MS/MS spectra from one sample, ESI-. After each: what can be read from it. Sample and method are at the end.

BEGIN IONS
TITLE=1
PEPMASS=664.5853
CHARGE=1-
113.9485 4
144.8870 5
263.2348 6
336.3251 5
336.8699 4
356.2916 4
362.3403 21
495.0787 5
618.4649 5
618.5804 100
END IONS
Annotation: Composition C41H78NO5-; not identified further. Observed at 12.7 min. Energy setting: 25.

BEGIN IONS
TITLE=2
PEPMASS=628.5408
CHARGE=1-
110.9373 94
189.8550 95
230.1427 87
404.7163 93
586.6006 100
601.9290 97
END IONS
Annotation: Reads as inorganic or metal-containing ion. Observed at 12.8 min. Energy setting: 25.

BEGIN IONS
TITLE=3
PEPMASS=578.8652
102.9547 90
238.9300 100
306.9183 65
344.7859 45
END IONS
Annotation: Likely salt cluster ion: C8H8O16ClNa8-. Observed at 12.7 min. Energy setting: 25.

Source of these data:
Sample origin: Mus musculus
Instrument: Thermo Q Exactive Plus Orbitrap
Preparation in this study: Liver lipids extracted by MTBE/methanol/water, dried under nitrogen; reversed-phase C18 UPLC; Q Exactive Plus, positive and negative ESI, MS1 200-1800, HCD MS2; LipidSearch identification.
Material: liver
Method: negative mode, reversed phase C18
Treatment: high-fat diet
Genotype: LBP overexpression knock-in (LBP KI/KI)
Time: 16 weeks
Dataset: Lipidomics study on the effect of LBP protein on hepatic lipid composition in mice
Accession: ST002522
